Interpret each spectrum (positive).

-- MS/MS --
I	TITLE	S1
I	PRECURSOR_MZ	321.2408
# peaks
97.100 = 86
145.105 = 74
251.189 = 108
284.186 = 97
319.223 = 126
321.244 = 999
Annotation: Ion formula probably C20H33O3+. This scan alone may not settle the call. Elutes at 4.8 min.

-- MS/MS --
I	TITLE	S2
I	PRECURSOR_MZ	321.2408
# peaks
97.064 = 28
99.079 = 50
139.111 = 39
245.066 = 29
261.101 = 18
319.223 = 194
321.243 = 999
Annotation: Ion formula probably C20H33O3+. This scan alone may not settle the call. Elutes at 4.8 min.

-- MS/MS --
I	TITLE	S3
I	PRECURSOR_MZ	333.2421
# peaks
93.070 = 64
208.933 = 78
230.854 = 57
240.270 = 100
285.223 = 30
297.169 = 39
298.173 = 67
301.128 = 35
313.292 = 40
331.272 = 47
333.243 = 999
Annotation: Assigned ions: 285.223 C20H29O+, 93.070 C7H9+. Ion formula probably C21H33O3+. Elutes at 4.8 min.

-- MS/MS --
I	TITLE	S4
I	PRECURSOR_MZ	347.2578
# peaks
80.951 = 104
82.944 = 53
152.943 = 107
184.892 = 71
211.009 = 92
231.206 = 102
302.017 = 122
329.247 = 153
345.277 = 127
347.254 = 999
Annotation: Neutral losses: H2O to 329.247. Ion formula probably C22H35O3+. Elutes at 5.0 min.

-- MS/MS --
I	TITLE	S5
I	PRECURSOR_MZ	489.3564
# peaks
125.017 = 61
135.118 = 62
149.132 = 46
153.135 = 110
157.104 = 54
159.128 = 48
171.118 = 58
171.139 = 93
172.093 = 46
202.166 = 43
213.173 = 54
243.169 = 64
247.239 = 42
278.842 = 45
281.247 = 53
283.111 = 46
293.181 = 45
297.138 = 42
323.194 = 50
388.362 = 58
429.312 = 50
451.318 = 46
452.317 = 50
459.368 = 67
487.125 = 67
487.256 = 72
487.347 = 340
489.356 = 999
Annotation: Ion formula probably C30H49O5+. This scan alone may not settle the call. Elutes at 5.1 min.

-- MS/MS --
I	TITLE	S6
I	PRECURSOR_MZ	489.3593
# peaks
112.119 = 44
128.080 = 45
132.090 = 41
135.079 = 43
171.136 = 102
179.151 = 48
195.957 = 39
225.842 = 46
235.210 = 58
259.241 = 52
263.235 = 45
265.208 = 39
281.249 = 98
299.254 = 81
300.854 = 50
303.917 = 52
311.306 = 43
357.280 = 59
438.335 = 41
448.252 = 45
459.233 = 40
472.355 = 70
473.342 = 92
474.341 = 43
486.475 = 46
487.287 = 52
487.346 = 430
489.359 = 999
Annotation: Ion formula probably C30H49O5+. This scan alone may not settle the call. Elutes at 5.1 min.

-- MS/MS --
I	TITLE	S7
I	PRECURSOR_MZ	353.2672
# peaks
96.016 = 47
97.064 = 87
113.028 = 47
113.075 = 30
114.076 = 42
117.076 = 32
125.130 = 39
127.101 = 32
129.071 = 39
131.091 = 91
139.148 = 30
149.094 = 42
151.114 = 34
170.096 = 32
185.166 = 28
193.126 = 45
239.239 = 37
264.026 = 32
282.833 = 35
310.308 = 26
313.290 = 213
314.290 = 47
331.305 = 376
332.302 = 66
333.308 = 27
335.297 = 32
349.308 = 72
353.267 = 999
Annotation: Composition C19H38NaO4+; not identified further. This ion alone may not settle the call. Elutes at 5.2 min.

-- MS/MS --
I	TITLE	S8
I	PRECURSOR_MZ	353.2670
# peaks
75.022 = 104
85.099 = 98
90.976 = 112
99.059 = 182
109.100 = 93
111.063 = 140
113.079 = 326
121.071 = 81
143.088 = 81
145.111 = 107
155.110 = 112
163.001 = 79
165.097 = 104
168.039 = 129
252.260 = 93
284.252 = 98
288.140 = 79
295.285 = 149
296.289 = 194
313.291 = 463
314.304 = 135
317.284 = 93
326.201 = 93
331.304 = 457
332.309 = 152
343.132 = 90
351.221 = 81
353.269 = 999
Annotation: Fragments with one fitting formula: 85.099 C6H13+. Formula: undetermined. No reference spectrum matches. Elutes at 5.2 min.

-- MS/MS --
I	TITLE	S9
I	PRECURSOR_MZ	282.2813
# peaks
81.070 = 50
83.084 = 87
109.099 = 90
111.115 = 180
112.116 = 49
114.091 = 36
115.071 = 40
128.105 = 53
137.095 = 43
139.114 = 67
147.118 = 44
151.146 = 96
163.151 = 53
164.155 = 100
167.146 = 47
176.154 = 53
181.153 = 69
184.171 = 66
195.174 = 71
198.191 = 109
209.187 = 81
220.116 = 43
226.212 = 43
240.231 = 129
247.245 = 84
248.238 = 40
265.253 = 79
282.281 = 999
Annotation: Neutral losses: NH3 to 265.253, H2O + NH3 to 247.245. Peaks explained: 240.231 C15H30NO+, 151.146 C11H19+, 111.115 C8H15+. Ion formula probably C18H36NO+. Elutes at 5.2 min.

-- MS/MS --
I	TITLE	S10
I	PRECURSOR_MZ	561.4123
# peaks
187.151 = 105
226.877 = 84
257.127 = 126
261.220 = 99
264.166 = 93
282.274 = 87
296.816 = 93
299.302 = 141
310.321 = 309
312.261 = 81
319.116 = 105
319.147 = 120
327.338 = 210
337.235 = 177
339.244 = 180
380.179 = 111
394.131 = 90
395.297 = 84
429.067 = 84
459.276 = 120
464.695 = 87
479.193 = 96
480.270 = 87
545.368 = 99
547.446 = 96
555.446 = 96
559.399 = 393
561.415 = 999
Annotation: Ion formula probably C32H58NaO6+. This scan alone may not settle the call. Elutes at 5.4 min.

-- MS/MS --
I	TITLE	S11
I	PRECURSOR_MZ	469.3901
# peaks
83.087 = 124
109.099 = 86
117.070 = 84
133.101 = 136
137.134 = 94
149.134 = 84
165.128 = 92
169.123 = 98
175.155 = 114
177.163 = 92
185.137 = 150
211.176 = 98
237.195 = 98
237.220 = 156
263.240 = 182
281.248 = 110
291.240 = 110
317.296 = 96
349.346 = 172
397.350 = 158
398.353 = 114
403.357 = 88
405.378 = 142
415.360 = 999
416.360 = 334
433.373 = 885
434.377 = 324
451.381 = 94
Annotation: Neutral losses: 3 H2O to 415.360. Ion formula probably C28H53O5+. This scan alone may not settle the call. Elutes at 5.4 min.

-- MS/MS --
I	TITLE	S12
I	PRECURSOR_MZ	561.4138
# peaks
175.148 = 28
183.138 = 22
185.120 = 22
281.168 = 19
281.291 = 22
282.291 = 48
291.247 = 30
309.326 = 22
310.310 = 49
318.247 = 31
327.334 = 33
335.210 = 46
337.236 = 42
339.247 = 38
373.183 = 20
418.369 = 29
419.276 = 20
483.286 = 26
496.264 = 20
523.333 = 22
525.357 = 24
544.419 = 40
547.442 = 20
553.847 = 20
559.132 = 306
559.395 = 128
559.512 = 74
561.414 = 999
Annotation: Ion formula probably C32H58NaO6+. This scan alone may not settle the call. Elutes at 5.4 min.

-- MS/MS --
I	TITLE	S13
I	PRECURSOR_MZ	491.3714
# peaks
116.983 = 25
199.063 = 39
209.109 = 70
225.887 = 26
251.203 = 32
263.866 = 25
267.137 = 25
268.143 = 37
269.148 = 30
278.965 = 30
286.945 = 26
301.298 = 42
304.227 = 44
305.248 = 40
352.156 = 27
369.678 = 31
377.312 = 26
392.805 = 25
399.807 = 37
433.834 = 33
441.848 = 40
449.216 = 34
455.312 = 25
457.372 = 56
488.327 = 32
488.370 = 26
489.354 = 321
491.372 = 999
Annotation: Ion formula probably C30H51O5+. This scan alone may not settle the call. Elutes at 5.4 min.

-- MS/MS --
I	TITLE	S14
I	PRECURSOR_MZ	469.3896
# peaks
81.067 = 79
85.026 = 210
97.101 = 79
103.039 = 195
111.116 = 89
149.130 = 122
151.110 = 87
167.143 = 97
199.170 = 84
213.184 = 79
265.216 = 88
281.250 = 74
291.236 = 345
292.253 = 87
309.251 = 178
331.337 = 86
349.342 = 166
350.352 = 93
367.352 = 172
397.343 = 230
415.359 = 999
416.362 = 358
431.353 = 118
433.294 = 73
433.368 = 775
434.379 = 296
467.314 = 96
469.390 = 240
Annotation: Neutral losses: 2 H2O to 433.368, 3 H2O to 415.359. Ion formula probably C28H53O5+. This scan alone may not settle the call. Elutes at 5.4 min.

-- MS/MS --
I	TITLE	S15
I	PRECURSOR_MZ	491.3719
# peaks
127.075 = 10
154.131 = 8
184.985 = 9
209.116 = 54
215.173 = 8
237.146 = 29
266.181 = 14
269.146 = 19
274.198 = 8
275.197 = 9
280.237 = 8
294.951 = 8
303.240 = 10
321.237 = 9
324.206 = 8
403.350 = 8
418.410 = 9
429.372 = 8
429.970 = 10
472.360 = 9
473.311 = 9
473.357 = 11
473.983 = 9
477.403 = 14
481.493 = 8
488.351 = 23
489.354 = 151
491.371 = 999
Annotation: Assigned ions: 237.146 C14H21O3+, 209.116 C12H17O3+. Ion formula probably C30H51O5+. Elutes at 5.4 min.

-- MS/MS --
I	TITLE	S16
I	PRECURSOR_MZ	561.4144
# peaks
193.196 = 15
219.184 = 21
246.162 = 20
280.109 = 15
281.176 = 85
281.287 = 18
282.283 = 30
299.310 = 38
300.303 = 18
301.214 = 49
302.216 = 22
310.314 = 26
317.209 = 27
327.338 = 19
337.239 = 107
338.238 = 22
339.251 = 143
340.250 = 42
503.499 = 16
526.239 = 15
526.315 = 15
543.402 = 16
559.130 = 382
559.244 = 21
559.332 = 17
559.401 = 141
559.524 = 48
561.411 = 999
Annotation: Ion formula probably C32H58NaO6+. This scan alone may not settle the call. Elutes at 5.4 min.

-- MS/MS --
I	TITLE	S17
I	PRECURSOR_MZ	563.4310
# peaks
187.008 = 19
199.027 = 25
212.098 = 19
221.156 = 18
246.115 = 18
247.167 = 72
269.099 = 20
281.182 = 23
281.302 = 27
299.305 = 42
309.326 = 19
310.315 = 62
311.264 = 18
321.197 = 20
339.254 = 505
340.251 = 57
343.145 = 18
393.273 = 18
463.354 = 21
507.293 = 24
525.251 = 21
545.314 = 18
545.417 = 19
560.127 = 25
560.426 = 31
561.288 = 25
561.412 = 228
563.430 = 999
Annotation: Ion formula probably C34H59O6+. This scan alone may not settle the call. Elutes at 5.5 min.

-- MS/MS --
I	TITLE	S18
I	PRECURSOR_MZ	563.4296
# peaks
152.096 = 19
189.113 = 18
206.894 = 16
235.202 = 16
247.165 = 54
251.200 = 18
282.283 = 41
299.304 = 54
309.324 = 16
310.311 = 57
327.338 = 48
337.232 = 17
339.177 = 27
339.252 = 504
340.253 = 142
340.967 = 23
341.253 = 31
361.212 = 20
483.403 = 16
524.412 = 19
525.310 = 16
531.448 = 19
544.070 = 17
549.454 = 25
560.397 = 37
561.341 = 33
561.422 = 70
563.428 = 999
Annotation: Likely formula C32H60O6 ([M+Na]+, ion C32H60NaO6+). This scan alone may not settle the call. Elutes at 5.5 min.

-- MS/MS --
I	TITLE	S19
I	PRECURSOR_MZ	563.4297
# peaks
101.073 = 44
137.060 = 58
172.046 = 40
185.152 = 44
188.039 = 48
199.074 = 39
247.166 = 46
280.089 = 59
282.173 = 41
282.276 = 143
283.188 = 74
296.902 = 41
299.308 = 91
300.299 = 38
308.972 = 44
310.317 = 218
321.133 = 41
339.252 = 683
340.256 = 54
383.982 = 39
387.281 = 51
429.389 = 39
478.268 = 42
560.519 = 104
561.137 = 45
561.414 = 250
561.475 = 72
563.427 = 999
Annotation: Ion formula probably C32H60NaO6+. This scan alone may not settle the call. Elutes at 5.5 min.

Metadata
Organism: Homo sapiens
MS platform: maXis
Title: DrugMetabolism
Accession: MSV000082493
